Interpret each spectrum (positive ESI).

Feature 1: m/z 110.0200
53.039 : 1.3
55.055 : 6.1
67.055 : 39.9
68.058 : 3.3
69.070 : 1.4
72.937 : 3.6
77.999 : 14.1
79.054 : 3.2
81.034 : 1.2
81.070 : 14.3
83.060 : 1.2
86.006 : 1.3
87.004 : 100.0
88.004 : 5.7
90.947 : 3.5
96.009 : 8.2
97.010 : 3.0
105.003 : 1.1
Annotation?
No formula scored well. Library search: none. tR 286 s.

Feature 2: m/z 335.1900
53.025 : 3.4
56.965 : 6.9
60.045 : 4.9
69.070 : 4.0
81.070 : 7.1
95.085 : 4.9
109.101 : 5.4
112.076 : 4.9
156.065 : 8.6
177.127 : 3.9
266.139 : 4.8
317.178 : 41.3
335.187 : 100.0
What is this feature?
Small ions: 112.076 C6H10NO+, 109.101 C8H13+, 95.085 C7H11+, 81.070 C6H9+, 69.070 C5H9+, 60.045 C2H6NO+. No formula scored well. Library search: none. tR 287 s.

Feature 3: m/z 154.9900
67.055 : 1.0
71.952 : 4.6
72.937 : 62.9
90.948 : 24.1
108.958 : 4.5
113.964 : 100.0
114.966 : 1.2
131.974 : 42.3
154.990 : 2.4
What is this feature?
Reads as inorganic or metal-containing ion. Confidence 0.80. tR 287 s.

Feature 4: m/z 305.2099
79.054 : 10.2 <C6H7+>
81.070 : 12.0 <C6H9+>
93.070 : 29.8 <C7H9+>
95.085 : 28.7 <C7H11+>
105.070 : 17.2 <C8H9+>
107.086 : 14.8 <C8H11+>
117.070 : 10.4 <C9H9+>
119.086 : 13.0 <C9H11+>
133.101 : 17.3 <C10H13+>
135.116 : 15.1 <C10H15+>
145.101 : 36.7 <C11H13+>
147.117 : 10.5 <C11H15+>
149.096 : 35.7 <C10H13O+>
159.117 : 14.8 <C12H15+>
180.101 : 45.8
181.106 : 11.7
241.195 : 15.3 <C18H25+>
245.152 : 12.0 <C16H21O2+>
269.190 : 15.7 <C19H25O+>
273.184 : 23.1 <C18H25O2+>
287.199 : 14.7
305.210 : 100.0 <C19H29O3+ precursor>
What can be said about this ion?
Ion formula C19H29O3+; adduct and structure open. Confidence 1.00. tR 287 s.

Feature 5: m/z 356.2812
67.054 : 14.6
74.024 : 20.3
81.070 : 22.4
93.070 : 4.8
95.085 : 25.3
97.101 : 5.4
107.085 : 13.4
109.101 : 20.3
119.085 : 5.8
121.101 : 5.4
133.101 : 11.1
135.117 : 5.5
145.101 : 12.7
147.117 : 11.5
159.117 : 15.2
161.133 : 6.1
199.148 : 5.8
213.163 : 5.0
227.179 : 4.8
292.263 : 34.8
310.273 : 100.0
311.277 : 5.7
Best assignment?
Small ions: 147.117 C11H15+, 145.101 C11H13+, 135.117 C10H15+, 133.101 C10H13+, 121.101 C9H13+, 119.085 C9H11+, 109.101 C8H13+, 107.085 C8H11+, 97.101 C7H13+, 95.085 C7H11+, 81.070 C6H9+, 74.024 C2H4NO2+, 67.054 C5H7+. No formula scored well. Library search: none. tR 287 s.

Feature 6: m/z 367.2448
93.070 : 10.8 <C7H9+>
95.085 : 8.4 <C7H11+>
103.935 : 6.2
107.085 : 8.6 <C8H11+>
109.101 : 10.9 <C8H13+>
146.974 : 5.9
305.209 : 36.5 <C17H30NaO3+>
349.201 : 6.3
367.246 : 100.0 <C19H36NaO5+ precursor>
Which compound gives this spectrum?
Tentatively bempedoic acid, CC(C)(CCCCCC(O)CCCCCC(C)(C)C(=O)O)C(=O)O or a related isomer (C19H36O5, [M+Na]+). A better scan would help confirm this. Confidence 0.52. tR 288 s.
Possible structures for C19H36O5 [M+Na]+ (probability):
  bempedoic acid, CC(C)(CCCCCC(O)CCCCCC(C)(C)C(=O)O)C(=O)O: 0.52
  none of these: 0.48

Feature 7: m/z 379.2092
67.054 : 7.3 <C5H7+>
69.070 : 8.3 <C5H9+>
81.070 : 9.7 <C6H9+>
87.044 : 8.5 <C4H7O2+>
95.085 : 25.5 <C7H11+>
105.070 : 8.4 <C8H9+>
107.085 : 7.4 <C8H11+>
109.101 : 8.9 <C8H13+>
119.086 : 11.3 <C9H11+>
121.101 : 9.0 <C9H13+>
131.085 : 7.9 <C10H11+>
133.101 : 7.5 <C10H13+>
135.117 : 9.0 <C10H15+>
145.101 : 11.8 <C11H13+>
147.117 : 8.6 <C11H15+>
149.097 : 7.3 <C10H13O+>
149.132 : 9.3 <C11H17+>
159.117 : 11.9 <C12H15+>
209.115 : 8.8 <C10H18NaO3+>
361.199 : 33.7 <C19H30NaO5+>
361.288 : 8.2
379.208 : 100.0 <C19H32NaO6+ precursor>
Identity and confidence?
Ion formula probably C19H32NaO6+. Confidence 0.57. tR 289 s.

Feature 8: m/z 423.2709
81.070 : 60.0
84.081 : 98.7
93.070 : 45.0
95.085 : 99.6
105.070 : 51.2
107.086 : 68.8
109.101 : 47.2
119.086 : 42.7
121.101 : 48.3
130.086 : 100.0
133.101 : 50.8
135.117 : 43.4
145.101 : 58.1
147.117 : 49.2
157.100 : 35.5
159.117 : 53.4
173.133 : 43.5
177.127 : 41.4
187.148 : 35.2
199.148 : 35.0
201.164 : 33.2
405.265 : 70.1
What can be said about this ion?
Small ions: 173.133 C13H17+, 159.117 C12H15+, 147.117 C11H15+, 145.101 C11H13+, 135.117 C10H15+, 133.101 C10H13+, 130.086 C6H12NO2+, 121.101 C9H13+, 119.086 C9H11+, 109.101 C8H13+, 107.086 C8H11+, 105.070 C8H9+, 95.085 C7H11+, 93.070 C7H9+, 84.081 C5H10N+, 81.070 C6H9+. No formula scored well. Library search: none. tR 293 s.

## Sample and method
Organism or sample type: Mus musculus
Instrument: Q Exactive
Study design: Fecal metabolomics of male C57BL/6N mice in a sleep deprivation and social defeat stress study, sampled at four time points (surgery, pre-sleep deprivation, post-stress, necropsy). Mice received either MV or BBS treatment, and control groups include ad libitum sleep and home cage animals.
Run details: extract: methanol-water (1:1); time: post stress; strain: C57BL/6N; material: stool; latitude and longitude as deposited: 42.06 N, 87.67 W; sleep: sleep deprivation; treatment: MV; method: C18 reverse phase, positive mode, Q Exactive
Dataset: ONR Primary - Stool
MassIVE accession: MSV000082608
